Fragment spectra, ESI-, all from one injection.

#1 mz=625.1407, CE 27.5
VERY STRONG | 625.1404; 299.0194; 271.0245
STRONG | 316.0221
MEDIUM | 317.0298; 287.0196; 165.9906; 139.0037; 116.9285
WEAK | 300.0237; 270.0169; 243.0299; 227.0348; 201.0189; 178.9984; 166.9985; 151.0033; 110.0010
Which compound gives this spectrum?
Likely myricetin-3-rutinoside, CC1OC(OCC2OC(Oc3c(-c4cc(O)c(O)c(O)c4)oc4cc(O)cc(O)c4c3=O)C(O)C(O)C2O)C(O)C(O)C1O or a close isomer (C27H30O17, [M-H]-). Likely class: Flavonoids. Confidence 0.77.
Peaks: 227.0348 C13H7O4- | 243.0299 C13H7O5- | 316.0221 C15H8O8-• | 317.0298 C15H9O8- | 625.1404 C27H29O17- (precursor)

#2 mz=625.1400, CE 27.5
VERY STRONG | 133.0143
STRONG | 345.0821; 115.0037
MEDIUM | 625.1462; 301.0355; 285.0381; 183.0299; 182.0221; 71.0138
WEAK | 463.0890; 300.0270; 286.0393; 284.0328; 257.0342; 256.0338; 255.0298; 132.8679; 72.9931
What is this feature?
Ion C27H29O17-, likely [M-H]- of C27H30O17; structure open. Confidence 0.79.
Peaks: 71.0138 C3H3O2- | 72.9931 C2HO3- | 115.0037 C4H3O4- | 133.0143 C4H5O5- | 182.0221 C8H6O5-• | 183.0299 C8H7O5- | 301.0355 C15H9O7- | 345.0821 C14H17O10- | 463.0890 C21H19O12- | 625.1462 C27H29O17- (precursor)

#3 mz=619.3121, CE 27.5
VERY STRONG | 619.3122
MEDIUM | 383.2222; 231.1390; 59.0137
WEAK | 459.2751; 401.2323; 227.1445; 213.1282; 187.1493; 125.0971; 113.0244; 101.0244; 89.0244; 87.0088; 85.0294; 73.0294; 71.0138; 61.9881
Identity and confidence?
Small ions: 125.0971 C8H13O-, 113.0244 C5H5O3-, 101.0244 C4H5O3-, 89.0244 C3H5O3-, 87.0088 C3H3O3-, 85.0294 C4H5O2-, 73.0294 C3H5O2-, 71.0138 C3H3O2-, 59.0137 C2H3O2-. No formula scored well. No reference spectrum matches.

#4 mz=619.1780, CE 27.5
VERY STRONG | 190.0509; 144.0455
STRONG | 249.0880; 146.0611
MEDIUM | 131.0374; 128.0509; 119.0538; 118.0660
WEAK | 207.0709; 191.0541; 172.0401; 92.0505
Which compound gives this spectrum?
Small ions: 128.0509 C9H6N-, 118.0660 C8H8N-. No formula scored well. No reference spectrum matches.

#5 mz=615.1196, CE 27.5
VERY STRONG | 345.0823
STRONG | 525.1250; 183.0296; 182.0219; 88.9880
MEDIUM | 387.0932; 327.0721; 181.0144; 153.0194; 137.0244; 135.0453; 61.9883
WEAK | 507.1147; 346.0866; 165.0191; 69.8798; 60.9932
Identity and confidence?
Ion formula probably C25H27O18-. Confidence 0.51.
Peaks: 60.9932 CHO3- | 88.9880 C2HO4- | 135.0453 C8H7O2- | 137.0244 C7H5O3- | 153.0194 C7H5O4- | 165.0191 C8H5O4- | 181.0144 C8H5O5- | 182.0219 C8H6O5-• | 183.0296 C8H7O5- | 327.0721 C14H15O9- | 345.0823 C14H17O10- | 387.0932 C16H19O11- | 507.1147 C23H23O13- | 525.1250 C23H25O14- (loss of C2H2O4)

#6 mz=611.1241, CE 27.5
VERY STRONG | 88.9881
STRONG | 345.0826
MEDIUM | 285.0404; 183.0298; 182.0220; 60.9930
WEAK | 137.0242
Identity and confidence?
Tentative formulas, best first: C26H27O17-, score 0.79. If right, neutral C26H28O17, [M-H]-. Assuming C26H27O17-: assigned ions: 345.0826 C14H17O10-, 285.0404 C15H9O6-, 183.0298 C8H7O5-, 137.0242 C7H5O3-, 88.9881 C2HO4-, 60.9930 CHO3-. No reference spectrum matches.

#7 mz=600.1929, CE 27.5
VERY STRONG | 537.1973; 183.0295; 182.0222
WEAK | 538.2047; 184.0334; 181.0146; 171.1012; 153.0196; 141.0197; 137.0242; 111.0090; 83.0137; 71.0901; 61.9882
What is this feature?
Tentative formulas, best first: C26H34NO15-, score 0.83. If right, neutral C26H35NO15, [M-H]-. Assuming C26H34NO15-: fragments: 183.0295 C8H7O5-, 181.0146 C8H5O5-, 153.0196 C7H5O4-, 141.0197 C6H5O4-, 137.0242 C7H5O3-, 111.0090 C5H3O3-, 83.0137 C4H3O2-. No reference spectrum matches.

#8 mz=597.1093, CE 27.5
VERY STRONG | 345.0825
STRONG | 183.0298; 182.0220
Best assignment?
Ion formula probably C25H25O17-. Confidence 0.51.
Peaks: 182.0220 C8H6O5-• | 183.0298 C8H7O5- | 345.0825 C14H17O10-

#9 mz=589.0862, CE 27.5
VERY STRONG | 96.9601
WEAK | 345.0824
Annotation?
Reads as inorganic or metal-containing ion. Confidence 0.80.

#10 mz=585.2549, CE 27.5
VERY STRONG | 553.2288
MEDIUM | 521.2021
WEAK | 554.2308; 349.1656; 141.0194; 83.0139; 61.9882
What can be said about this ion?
Ion C28H41O13-, likely [M-H]- of C28H42O13; structure open. Confidence 0.86.
Peaks: 83.0139 C4H3O2- | 141.0194 C6H5O4- | 349.1656 C19H25O6- | 521.2021 C26H33O11- (loss of C2H8O2) | 553.2288 C27H37O12- (loss of CH4O)

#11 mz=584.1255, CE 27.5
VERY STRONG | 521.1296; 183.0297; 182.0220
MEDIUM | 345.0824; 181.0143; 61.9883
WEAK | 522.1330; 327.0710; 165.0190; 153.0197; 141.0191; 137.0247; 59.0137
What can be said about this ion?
Tentative formulas, best first: C16H32N3O16P2-, score 0.19. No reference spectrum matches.

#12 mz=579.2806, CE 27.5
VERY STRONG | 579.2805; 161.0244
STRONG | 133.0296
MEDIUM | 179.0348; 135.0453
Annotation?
[M-H]- of C30H44O11; a weak lead is CC(C)C1(O)CCC2(C)C(OC3OC(COC(=O)C=Cc4ccc(O)c(O)c4)C(O)C(O)C3O)CCC(C)(O)C2C1 or something close to it. Likely class: Prenol lipids. Confidence 0.51.
Candidates for C30H44O11 [M-H]-, with the chance of each: CC(C)C1(O)CCC2(C)C(OC3OC(COC(=O)C=Cc4ccc(O)c(O)c4)C(O)C(O)C3O)CCC(C)(O)C2C1 0.32 | CC(C)C1CCC2(C)C(O)CCC(C)(O)C2C1OC1OC(COC(=O)C=Cc2ccc(O)c(O)c2)C(O)C(O)C1O (in silico) 0.04 | other 0.64
Peaks: 133.0296 C8H5O2- | 135.0453 C8H7O2- | 161.0244 C9H5O3- | 179.0348 C9H7O4- | 579.2805 C30H43O11- (precursor)

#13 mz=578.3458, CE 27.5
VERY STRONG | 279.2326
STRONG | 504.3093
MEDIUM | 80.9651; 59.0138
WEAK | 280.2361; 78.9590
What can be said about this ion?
Probably LPC 18:2, C26H50NO7P, as [M+CH3COO]-. Confidence 0.87.
Peaks: 59.0138 C2H3O2- | 78.9590 O3P- | 279.2326 C18H31O2- | 504.3093 C25H47NO7P- (loss of C3H6O2)

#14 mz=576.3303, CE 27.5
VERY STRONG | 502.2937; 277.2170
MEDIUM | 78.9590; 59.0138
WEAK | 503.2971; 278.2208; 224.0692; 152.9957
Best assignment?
Ion C28H51NO9P-, likely [M+CH3COO]- of C26H48NO7P; structure open. Likely class: Glycerophospholipids. Confidence 0.85.
Peaks: 59.0138 C2H3O2- | 78.9590 O3P- | 152.9957 C3H6O5P- | 224.0692 C7H15NO5P- | 277.2170 C18H29O2- | 502.2937 C25H45NO7P- (loss of C3H6O2)

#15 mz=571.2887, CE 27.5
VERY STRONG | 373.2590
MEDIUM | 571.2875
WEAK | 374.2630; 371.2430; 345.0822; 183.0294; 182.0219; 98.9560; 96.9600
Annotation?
Ion formula probably C26H48ClO11-. Confidence 0.66.
Peaks: 183.0294 C8H7O5- | 371.2430 C20H35O6- | 373.2590 C20H37O6- | 571.2875 C26H48ClO11- (precursor)

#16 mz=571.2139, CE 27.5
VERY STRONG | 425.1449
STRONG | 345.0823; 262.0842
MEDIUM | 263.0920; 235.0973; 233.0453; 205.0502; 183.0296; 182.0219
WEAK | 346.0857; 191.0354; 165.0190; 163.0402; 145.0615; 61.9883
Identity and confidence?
Tentative formulas, best first: C25H35N2O13-, score 0.62. If right, neutral C25H36N2O13, [M-H]-. Assuming C25H35N2O13-: peaks explained: 425.1449 C20H25O10-, 345.0823 C14H17O10-, 263.0920 C14H15O5-, 235.0973 C13H15O4-, 233.0453 C12H9O5-, 205.0502 C11H9O4-, 191.0354 C10H7O4-, 183.0296 C8H7O5-, 165.0190 C8H5O4-, 163.0402 C9H7O3-, 145.0615 C5H9N2O3-. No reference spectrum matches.

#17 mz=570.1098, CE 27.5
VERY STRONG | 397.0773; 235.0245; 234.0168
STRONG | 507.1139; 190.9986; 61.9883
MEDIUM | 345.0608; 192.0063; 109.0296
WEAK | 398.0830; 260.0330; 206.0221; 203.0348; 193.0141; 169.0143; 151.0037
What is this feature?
Tentative formulas, best first: C23H24NO16-, score 0.89. Assuming C23H24NO16-: peaks explained: 397.0773 C17H17O11-, 345.0608 C17H13O8-, 235.0245 C11H7O6-, 203.0348 C11H7O4-, 193.0141 C9H5O5-, 169.0143 C7H5O5-, 109.0296 C6H5O2-. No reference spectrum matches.

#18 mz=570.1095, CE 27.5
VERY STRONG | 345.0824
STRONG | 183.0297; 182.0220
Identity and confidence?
Tentative formulas, best first: C23H24NO16-, score 0.83. If right, neutral C23H25NO16, [M-H]-. Assuming C23H24NO16-: peaks explained: 345.0824 C14H17O10-, 183.0297 C8H7O5-. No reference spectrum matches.

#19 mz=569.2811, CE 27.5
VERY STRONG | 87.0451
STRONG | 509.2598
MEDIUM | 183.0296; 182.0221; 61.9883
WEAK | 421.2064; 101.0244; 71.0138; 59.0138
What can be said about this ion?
Ion formula probably C25H45O14-. Confidence 0.82.
Peaks: 59.0138 C2H3O2- | 71.0138 C3H3O2- | 87.0451 C4H7O2- | 101.0244 C4H5O3- | 182.0221 C8H6O5-• | 183.0296 C8H7O5- | 509.2598 C23H41O12- (loss of C2H4O2)

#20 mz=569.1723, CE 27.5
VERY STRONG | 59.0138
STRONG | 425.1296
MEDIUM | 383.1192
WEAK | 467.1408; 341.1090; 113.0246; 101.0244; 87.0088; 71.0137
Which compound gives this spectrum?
Ion formula probably C22H33O17-. Confidence 0.66.
Peaks: 59.0138 C2H3O2- | 71.0137 C3H3O2- | 87.0088 C3H3O3- | 101.0244 C4H5O3- | 113.0246 C5H5O3- | 341.1090 C12H21O11- | 383.1192 C14H23O12- | 425.1296 C16H25O13- | 467.1408 C18H27O14-

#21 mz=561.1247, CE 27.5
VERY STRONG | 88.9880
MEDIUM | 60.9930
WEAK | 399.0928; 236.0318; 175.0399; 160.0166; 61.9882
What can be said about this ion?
Ion formula probably C26H25O14-. Confidence 0.78.
Peaks: 60.9930 CHO3- | 88.9880 C2HO4- | 175.0399 C10H7O3- | 399.0928 C17H19O11-

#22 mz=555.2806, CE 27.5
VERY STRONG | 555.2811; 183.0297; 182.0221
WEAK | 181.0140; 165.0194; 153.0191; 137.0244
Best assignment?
Tentative formulas, best first: C28H43O11-, score 0.89. If right, neutral C28H44O11, [M-H]-. Assuming C28H43O11-: peaks explained: 183.0297 C8H7O5-, 181.0140 C8H5O5-, 165.0194 C8H5O4-, 153.0191 C7H5O4-, 137.0244 C7H5O3-. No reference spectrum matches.

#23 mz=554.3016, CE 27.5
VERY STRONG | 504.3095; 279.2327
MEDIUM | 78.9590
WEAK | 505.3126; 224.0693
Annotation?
Probably LPC 18:2, C26H50NO7P, as [M+Cl]-. Confidence 0.71.
Peaks: 279.2327 C18H31O2-

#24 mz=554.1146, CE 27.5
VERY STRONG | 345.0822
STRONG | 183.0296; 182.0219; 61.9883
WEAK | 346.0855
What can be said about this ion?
Tentative formulas, best first: C23H24NO15-, score 0.88. Assuming C23H24NO15-: peaks explained: 345.0822 C14H17O10-, 183.0296 C8H7O5-. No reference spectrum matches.

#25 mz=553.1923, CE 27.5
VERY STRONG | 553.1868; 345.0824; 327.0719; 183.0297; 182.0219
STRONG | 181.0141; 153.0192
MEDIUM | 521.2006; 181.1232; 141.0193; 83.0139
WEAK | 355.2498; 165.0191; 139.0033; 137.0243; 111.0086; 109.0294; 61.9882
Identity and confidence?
Small ions: 111.0086 C5H3O3-, 83.0139 C4H3O2-. No formula scored well. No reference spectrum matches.

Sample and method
Source given for the study: Pleuropterus multiflorus
Instrument: Q Exactive
Data set: Reference metabolome of Pleuropterus multiflorus, several tissues, redundant spectra removed
